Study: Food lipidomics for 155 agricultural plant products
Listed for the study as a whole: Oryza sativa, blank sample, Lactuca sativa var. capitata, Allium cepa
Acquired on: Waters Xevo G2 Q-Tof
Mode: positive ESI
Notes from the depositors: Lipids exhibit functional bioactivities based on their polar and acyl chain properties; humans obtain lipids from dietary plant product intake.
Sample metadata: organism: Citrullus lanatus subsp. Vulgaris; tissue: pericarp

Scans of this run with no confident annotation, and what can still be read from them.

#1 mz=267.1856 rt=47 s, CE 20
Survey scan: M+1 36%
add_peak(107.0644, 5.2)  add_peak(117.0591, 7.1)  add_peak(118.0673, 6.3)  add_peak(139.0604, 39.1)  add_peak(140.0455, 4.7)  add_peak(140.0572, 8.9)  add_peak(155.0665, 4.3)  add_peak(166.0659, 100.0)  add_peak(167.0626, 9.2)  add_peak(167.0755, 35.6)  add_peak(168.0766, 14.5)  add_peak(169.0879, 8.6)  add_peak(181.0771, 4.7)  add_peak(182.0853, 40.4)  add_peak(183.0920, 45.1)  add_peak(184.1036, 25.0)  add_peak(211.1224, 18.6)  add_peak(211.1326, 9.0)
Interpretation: Likely formula C18H22N2 ([M+H]+, ion C18H23N2+). This scan alone may not settle the call. Estimated probability 0.74.
Assigned peaks: 166.0659 = C12H8N+; 181.0771 = C12H9N2+; 183.0920 = C12H11N2+; 211.1224 = C14H15N2+

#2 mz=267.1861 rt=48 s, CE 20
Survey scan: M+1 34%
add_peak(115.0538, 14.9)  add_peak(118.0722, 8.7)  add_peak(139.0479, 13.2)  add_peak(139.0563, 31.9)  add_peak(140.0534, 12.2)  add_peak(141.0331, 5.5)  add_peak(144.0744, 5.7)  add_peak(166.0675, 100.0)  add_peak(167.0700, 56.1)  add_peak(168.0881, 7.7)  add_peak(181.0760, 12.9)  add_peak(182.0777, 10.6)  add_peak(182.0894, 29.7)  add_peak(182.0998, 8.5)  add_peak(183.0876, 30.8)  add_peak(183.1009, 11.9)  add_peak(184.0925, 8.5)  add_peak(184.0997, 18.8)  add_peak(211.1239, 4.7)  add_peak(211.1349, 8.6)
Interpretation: The ion is C18H23N2+. This scan alone may not settle the call. Some main peaks are unassigned, so the spectrum may be mixed.

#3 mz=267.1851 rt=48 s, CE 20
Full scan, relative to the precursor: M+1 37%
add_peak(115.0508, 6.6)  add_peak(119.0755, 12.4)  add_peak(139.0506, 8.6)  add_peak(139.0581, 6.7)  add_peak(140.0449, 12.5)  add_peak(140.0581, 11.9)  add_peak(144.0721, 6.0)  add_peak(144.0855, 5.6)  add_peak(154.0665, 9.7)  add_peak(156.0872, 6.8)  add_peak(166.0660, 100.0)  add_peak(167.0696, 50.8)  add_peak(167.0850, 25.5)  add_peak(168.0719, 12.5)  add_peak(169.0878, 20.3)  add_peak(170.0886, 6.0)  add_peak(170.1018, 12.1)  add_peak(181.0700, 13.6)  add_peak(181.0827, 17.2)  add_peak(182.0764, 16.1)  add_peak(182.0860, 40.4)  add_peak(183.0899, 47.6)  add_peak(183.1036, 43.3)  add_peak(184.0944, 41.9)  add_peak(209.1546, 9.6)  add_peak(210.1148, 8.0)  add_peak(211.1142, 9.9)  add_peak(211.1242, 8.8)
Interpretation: Likely formula C18H22N2 ([M+H]+, ion C18H23N2+). Some main peaks are unassigned, so the spectrum may be mixed.

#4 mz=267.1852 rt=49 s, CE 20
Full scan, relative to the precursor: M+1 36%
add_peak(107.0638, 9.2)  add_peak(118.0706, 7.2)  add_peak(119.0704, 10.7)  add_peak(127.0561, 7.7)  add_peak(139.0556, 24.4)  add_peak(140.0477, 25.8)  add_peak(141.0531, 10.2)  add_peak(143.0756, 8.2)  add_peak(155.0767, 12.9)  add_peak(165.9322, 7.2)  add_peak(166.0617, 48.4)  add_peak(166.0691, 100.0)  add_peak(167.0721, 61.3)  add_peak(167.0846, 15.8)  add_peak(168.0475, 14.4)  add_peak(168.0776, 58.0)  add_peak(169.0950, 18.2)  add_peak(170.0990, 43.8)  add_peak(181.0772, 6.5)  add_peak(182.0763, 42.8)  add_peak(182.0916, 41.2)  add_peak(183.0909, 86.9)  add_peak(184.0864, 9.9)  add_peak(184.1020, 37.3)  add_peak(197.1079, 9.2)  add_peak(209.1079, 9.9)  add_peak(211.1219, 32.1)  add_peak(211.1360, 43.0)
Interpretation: Likely formula C18H22N2 ([M+H]+, ion C18H23N2+). Some main peaks are unassigned, so the spectrum may be mixed.

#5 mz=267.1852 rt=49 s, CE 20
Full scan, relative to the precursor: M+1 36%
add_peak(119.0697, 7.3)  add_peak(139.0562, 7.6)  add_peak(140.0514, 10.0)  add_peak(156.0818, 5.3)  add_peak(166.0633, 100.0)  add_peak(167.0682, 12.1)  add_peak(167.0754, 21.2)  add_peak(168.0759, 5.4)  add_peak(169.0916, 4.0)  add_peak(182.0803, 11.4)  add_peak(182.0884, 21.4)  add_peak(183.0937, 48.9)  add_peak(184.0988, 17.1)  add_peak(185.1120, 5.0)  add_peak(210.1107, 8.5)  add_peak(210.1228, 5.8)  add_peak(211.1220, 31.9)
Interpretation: Ion formula probably C18H23N2+. Estimated probability 0.55.
Assigned peaks: 156.0818 = C11H10N+; 166.0633 = C12H8N+; 183.0937 = C12H11N2+; 211.1220 = C14H15N2+

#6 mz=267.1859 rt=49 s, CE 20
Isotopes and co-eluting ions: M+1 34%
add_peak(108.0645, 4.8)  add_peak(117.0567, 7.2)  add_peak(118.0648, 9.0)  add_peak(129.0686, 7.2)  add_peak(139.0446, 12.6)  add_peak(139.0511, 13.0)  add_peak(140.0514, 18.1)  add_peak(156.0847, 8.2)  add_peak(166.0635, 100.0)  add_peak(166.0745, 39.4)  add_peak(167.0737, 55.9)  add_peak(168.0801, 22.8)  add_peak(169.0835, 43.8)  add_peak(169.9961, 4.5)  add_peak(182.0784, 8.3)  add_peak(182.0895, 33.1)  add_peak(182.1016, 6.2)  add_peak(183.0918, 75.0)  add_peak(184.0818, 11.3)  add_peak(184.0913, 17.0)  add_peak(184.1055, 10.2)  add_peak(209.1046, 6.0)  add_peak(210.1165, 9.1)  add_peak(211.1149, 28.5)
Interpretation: Ion formula probably C18H23N2+. This scan alone may not settle the call. Estimated probability 0.87.
Assigned peaks: 118.0648 = C8H8N+; 129.0686 = C10H9+; 166.0635 = C12H8N+; 168.0801 = C12H10N+; 183.0918 = C12H11N2+

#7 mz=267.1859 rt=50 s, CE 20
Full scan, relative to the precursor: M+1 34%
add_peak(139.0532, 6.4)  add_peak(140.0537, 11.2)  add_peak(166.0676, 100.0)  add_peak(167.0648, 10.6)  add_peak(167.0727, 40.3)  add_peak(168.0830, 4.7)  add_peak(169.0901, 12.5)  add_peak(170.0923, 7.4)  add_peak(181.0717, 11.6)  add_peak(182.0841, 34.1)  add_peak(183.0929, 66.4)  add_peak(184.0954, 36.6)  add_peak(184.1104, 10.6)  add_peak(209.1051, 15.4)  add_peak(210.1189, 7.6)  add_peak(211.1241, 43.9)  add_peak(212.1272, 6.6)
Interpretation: Likely formula C18H22N2 ([M+H]+, ion C18H23N2+). This scan alone may not settle the call. Estimated probability 0.74.
Assigned peaks: 139.0532 = C11H7+; 183.0929 = C12H11N2+; 184.1104 = C13H14N+; 209.1051 = C14H13N2+; 211.1241 = C14H15N2+

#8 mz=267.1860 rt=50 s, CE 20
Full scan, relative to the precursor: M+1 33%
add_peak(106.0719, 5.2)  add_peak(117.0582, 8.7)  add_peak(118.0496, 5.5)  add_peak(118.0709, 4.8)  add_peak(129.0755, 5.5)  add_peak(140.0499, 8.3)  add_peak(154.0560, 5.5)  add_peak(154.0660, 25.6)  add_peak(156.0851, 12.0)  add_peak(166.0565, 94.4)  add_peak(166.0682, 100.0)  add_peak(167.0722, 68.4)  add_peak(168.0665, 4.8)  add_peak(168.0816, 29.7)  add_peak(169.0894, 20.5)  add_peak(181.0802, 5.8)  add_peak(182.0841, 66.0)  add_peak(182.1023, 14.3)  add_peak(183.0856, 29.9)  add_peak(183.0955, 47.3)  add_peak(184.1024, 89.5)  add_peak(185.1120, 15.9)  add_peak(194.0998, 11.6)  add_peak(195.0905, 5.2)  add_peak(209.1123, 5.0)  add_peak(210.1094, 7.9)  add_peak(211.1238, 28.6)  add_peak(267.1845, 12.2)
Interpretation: Likely formula C18H22N2 ([M+H]+, ion C18H23N2+). Some main peaks are unassigned, so the spectrum may be mixed.

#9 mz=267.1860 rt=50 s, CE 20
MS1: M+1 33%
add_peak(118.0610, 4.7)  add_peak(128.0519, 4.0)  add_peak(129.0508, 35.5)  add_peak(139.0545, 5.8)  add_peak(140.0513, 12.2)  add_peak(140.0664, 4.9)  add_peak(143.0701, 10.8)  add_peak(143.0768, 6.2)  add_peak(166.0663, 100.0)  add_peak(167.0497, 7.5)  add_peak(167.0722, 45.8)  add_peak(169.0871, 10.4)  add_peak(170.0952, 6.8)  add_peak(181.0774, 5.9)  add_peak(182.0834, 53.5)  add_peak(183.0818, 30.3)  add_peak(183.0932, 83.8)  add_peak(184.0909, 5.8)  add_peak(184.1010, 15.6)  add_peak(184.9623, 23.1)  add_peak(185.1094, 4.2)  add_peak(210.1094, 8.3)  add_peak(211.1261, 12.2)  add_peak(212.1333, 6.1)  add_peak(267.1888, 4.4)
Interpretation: Likely formula C18H22N2 ([M+H]+, ion C18H23N2+). Estimated probability 0.89.
Assigned peaks: 139.0545 = C11H7+; 140.0513 = C10H6N+; 166.0663 = C12H8N+; 170.0952 = C12H12N+; 181.0774 = C12H9N2+; 183.0932 = C12H11N2+; 185.1094 = C12H13N2+; 267.1888 = C18H23N2+ (precursor)

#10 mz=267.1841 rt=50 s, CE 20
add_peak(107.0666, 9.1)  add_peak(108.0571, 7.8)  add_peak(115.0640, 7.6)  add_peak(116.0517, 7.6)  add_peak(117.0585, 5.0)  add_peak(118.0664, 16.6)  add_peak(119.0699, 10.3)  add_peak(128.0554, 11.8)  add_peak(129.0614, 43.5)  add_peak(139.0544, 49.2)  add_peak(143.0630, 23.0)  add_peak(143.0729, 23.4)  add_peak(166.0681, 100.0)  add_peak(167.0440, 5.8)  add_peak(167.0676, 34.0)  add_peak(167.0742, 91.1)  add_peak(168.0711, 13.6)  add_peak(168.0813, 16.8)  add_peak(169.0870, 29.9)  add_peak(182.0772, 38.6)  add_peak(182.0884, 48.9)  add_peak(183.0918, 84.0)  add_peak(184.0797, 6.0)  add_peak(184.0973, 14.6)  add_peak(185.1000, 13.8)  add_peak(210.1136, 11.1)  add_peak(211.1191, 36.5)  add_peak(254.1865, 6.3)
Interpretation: Likely formula C18H22N2 ([M+H]+, ion C18H23N2+). Some main peaks are unassigned, so the spectrum may be mixed.

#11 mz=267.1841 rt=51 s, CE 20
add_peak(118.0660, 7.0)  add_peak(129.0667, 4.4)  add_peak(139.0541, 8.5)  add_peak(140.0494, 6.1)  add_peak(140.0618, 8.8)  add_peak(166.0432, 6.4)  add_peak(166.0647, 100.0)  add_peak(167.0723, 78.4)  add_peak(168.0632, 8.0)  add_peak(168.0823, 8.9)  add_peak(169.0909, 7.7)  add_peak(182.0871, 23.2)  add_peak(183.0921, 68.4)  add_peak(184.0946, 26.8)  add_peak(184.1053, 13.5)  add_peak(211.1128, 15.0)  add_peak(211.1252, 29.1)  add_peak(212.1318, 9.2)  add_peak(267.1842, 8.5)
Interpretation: Likely formula C18H22N2 ([M+H]+, ion C18H23N2+). Estimated probability 0.89.
Assigned peaks: 118.0660 = C8H8N+; 139.0541 = C11H7+; 140.0494 = C10H6N+; 166.0647 = C12H8N+; 168.0823 = C12H10N+; 183.0921 = C12H11N2+; 211.1252 = C14H15N2+; 267.1842 = C18H23N2+ (precursor)

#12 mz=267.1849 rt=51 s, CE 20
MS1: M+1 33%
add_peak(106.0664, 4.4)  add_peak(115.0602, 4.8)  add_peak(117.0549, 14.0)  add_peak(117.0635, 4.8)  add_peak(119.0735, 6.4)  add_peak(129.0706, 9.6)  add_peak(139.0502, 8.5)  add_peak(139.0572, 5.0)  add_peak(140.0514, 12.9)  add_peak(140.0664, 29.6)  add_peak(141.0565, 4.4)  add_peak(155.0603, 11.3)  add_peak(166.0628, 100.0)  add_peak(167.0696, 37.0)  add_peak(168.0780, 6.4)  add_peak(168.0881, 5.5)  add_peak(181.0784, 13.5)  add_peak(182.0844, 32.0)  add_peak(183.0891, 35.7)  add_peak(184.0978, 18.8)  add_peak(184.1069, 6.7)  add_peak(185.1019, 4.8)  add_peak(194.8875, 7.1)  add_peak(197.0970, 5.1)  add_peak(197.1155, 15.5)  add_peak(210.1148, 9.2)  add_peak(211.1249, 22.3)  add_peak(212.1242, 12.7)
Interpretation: The ion is C18H23N2+. This scan alone may not settle the call. Some main peaks are unassigned, so the spectrum may be mixed.

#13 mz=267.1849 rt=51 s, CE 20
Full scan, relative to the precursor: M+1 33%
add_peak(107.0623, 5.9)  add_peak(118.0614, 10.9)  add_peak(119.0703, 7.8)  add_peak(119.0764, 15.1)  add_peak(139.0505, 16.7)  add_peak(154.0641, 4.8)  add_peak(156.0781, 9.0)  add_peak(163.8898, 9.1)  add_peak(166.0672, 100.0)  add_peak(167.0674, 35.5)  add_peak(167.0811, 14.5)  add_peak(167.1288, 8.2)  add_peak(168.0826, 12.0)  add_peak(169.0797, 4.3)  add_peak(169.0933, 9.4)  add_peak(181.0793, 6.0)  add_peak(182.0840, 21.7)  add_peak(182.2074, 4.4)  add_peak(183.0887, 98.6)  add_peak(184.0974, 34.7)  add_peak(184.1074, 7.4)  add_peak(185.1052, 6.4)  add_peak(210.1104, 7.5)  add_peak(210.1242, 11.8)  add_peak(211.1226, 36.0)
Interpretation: The ion is C18H23N2+. This scan alone may not settle the call. Some main peaks are unassigned, so the spectrum may be mixed.

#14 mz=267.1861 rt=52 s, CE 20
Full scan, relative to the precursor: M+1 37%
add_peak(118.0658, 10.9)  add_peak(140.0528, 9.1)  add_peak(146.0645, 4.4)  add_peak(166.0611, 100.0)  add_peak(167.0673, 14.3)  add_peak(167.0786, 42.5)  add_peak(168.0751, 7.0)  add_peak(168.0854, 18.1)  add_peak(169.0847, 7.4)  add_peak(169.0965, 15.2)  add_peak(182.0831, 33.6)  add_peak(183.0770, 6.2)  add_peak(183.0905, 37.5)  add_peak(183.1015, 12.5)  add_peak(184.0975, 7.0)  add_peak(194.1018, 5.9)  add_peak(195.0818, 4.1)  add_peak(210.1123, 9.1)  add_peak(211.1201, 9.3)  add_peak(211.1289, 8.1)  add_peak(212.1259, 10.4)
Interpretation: The ion is C18H23N2+. This scan alone may not settle the call. Some main peaks are unassigned, so the spectrum may be mixed.

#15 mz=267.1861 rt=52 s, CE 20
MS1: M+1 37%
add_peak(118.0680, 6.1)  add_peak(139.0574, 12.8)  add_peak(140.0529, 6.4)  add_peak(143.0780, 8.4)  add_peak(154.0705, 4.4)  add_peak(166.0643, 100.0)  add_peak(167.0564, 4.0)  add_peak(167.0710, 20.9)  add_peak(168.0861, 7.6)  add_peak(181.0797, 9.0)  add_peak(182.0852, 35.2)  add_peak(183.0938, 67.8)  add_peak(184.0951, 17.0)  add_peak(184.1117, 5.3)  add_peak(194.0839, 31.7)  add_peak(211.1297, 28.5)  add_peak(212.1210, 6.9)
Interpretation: Likely formula C18H22N2 ([M+H]+, ion C18H23N2+). This scan alone may not settle the call. Estimated probability 0.74.
Assigned peaks: 166.0643 = C12H8N+; 183.0938 = C12H11N2+; 184.1117 = C13H14N+

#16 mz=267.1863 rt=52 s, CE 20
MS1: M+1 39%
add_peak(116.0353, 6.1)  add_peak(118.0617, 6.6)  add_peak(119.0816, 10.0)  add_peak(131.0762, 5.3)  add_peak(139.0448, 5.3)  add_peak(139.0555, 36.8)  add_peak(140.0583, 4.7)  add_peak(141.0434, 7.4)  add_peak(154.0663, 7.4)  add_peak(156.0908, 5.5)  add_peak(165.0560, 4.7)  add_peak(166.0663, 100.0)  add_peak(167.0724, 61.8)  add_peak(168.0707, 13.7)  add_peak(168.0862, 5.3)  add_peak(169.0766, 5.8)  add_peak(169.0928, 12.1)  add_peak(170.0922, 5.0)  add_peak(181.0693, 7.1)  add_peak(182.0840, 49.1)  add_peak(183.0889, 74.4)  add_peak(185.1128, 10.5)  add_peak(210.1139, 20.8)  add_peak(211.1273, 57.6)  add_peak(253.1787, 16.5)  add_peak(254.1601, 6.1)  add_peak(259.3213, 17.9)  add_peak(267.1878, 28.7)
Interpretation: Likely formula C18H22N2 ([M+H]+, ion C18H23N2+). Estimated probability 0.79.
Assigned peaks: 139.0555 = C11H7+; 141.0434 = C9H5N2+; 154.0663 = C11H8N+; 166.0663 = C12H8N+; 267.1878 = C18H23N2+ (precursor)

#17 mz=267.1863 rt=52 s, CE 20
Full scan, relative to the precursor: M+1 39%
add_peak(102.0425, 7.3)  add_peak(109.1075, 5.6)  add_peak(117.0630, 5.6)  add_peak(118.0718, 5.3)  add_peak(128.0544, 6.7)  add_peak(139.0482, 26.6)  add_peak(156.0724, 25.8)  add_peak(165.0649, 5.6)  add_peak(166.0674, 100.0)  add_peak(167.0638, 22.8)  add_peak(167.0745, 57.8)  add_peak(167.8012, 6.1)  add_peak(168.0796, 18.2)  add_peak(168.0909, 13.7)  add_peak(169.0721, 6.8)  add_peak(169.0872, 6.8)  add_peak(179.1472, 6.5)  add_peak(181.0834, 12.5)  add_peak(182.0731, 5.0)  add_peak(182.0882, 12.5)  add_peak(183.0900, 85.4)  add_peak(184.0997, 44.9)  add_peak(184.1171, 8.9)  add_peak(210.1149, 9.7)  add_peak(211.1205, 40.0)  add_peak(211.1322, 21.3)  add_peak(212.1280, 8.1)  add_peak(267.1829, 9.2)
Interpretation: Ion formula probably C18H23N2+. This scan alone may not settle the call. Some main peaks are unassigned, so the spectrum may be mixed.

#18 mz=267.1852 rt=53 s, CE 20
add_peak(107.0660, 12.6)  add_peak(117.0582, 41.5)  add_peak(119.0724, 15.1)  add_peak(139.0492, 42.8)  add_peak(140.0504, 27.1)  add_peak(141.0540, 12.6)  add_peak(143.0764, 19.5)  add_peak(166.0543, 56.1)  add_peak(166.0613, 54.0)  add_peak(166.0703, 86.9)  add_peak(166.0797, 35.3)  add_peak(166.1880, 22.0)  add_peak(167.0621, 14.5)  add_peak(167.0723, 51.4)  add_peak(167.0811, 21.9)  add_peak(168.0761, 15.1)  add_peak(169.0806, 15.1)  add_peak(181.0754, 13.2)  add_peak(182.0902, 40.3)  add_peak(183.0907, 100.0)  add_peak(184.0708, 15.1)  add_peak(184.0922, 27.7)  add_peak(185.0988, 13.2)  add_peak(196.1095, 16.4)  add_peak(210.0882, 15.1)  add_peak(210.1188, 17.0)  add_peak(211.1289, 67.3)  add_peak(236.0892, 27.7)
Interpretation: Ion formula probably C18H23N2+. Some main peaks are unassigned, so the spectrum may be mixed.

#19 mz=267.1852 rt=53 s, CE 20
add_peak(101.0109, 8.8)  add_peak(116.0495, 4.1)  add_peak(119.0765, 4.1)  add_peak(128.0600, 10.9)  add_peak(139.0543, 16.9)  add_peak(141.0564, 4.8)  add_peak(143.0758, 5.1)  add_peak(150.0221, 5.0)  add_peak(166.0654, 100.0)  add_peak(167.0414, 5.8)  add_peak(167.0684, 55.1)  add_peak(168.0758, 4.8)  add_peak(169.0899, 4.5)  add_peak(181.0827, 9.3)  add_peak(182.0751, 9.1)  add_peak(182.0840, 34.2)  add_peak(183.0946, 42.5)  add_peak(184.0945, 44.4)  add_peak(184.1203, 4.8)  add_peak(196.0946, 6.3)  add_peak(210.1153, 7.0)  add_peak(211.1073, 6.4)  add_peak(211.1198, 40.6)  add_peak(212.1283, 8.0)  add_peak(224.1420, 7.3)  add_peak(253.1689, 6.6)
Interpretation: The ion is C18H23N2+. This scan alone may not settle the call. Some main peaks are unassigned, so the spectrum may be mixed.
